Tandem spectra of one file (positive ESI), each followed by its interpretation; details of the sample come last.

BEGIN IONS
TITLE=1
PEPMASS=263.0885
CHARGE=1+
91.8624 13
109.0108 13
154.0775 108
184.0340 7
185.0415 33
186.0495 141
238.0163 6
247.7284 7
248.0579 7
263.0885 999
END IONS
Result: [M]+ of C18H15S; a weak lead is triphenylsulfonium, c1ccc([S+](c2ccccc2)c2ccccc2)cc1 or something close to it. (p = 0.52). RT 13.5 min. CE 35.
Peak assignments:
  109.0108: C6H5S+
  154.0775: C12H10+•
  185.0415: C12H9S+
  186.0495: C12H10S+•
  263.0885: C18H15S+ precursor
Chance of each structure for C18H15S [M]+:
  0.41 triphenylsulfonium, c1ccc([S+](c2ccccc2)c2ccccc2)cc1
  0.59 not listed

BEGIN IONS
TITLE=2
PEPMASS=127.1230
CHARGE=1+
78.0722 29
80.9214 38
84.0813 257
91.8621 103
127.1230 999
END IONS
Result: Ion formula probably C7H15N2+. (p = 0.79). RT 13.5 min. CE 35.
Peak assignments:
  84.0813: C5H10N+
  127.1230: C7H15N2+ precursor

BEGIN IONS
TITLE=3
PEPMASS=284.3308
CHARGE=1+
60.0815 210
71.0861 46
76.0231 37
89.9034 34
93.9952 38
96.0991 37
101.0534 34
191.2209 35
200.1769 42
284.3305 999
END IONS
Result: Composition C19H42N+; not identified further. RT 13.5 min. CE 35.

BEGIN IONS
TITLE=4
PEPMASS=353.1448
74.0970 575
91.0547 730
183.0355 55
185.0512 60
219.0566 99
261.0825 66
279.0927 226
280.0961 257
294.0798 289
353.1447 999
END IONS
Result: Ion formula probably C25H22P+. RT 13.5 min. CE 35.

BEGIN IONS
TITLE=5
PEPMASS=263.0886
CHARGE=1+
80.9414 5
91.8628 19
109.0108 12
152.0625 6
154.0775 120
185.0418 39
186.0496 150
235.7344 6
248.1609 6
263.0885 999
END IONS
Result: [M]+ of C18H15S; a weak lead is triphenylsulfonium, c1ccc([S+](c2ccccc2)c2ccccc2)cc1 or something close to it. (p = 0.52). RT 13.7 min. CE 35.
Peak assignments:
  109.0108: C6H5S+
  154.0775: C12H10+•
  185.0418: C12H9S+
  186.0496: C12H10S+•
  263.0885: C18H15S+ precursor
Chance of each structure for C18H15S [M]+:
  0.42 triphenylsulfonium, c1ccc([S+](c2ccccc2)c2ccccc2)cc1
  0.58 not listed

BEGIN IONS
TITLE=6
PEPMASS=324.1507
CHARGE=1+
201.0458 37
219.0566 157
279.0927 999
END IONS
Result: Ion formula probably C20H23NOP+. RT 13.7 min. CE 35.

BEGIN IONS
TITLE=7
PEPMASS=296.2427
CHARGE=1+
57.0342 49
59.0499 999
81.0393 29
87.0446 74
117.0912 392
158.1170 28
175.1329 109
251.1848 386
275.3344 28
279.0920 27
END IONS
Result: Ion formula probably C14H34NO5+. (p = 0.71). RT 13.7 min. CE 35.
Peak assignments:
  57.0342: C3H5O+
  59.0499: C3H7O+
  87.0446: C4H7O2+
  117.0912: C6H13O2+
  251.1848: C12H27O5+
Chance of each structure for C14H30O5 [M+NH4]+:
  0.27 CCOCC(C)OCC(C)OCC(C)OCC(C)O
  0.08 2-[2-[2-(2-ethoxypropoxy)propoxy]propoxy]propan-1-ol, CCOC(C)COC(C)COC(C)COC(C)CO
  0.03 CCOCCCOCCCOCCCOCCCO (in silico)
  0.62 not listed

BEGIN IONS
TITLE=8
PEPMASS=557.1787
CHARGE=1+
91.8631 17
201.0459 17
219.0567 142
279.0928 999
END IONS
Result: Composition C36H31O2P2+; not identified further. RT 13.8 min. CE 35.

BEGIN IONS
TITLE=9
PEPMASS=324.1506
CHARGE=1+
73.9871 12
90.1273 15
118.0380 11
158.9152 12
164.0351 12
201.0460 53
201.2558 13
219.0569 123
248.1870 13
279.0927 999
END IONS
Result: Ion formula probably C20H23NOP+. RT 13.8 min. CE 35.

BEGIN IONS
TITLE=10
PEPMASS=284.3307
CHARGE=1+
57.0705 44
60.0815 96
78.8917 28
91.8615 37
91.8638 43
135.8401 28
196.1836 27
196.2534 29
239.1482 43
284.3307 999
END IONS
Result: Composition C19H42N+; not identified further. RT 13.9 min. CE 35.

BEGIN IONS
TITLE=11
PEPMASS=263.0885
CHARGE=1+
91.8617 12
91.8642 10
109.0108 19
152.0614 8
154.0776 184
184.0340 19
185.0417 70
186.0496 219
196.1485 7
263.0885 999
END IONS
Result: [M]+ of C18H15S; a weak lead is triphenylsulfonium, c1ccc([S+](c2ccccc2)c2ccccc2)cc1 or something close to it. (p = 0.52). RT 14.0 min. CE 35.
Peak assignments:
  109.0108: C6H5S+
  154.0776: C12H10+•
  185.0417: C12H9S+
  186.0496: C12H10S+•
  263.0885: C18H15S+ precursor
Chance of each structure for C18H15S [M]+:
  0.41 triphenylsulfonium, c1ccc([S+](c2ccccc2)c2ccccc2)cc1
  0.59 not listed

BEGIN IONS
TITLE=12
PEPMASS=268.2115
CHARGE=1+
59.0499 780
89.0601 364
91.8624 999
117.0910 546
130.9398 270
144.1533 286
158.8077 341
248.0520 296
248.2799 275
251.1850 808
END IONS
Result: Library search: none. Formula: undetermined. Neutral losses: NH3 to 251.1850. RT 14.0 min. CE 35.

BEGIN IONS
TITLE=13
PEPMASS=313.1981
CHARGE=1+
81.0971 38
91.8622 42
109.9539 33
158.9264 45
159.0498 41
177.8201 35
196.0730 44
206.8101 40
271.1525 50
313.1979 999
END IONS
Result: Composition C15H30NaO5+; not identified further. This ion alone may not settle the call. RT 14.0 min. CE 35.

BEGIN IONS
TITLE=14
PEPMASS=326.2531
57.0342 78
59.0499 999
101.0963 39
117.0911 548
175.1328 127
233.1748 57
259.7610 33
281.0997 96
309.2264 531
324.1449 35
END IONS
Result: Likely PPG (5), CC(O)COC(C)COC(C)COC(C)COC(C)CO or a close isomer (C15H32O6, [M+NH4]+). Class: Organooxygen compounds. (p = 0.88). RT 14.1 min. CE 35.
Peak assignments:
  57.0342: C3H5O+
  59.0499: C3H7O+
  117.0911: C6H13O2+
  175.1328: C9H19O3+
  233.1748: C12H25O4+
Chance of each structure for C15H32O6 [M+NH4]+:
  0.35 PPG (5), CC(O)COC(C)COC(C)COC(C)COC(C)CO
  0.09 OCCCOCCCOCCCOCCCOCCCO
  0.03 CC(O)COCC(C)OC(C)COCC(C)OC(C)CO
  0.53 not listed

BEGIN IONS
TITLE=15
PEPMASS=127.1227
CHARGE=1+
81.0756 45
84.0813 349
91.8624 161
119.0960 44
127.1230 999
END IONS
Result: Ion C7H15N2+, likely [M+H]+ of C7H14N2; structure open. (p = 0.80). RT 14.1 min. CE 35.
Peak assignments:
  84.0813: C5H10N+
  127.1230: C7H15N2+ precursor

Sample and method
MS platform: Thermo Q Exactive Orbitrap
Run type: blank
Study: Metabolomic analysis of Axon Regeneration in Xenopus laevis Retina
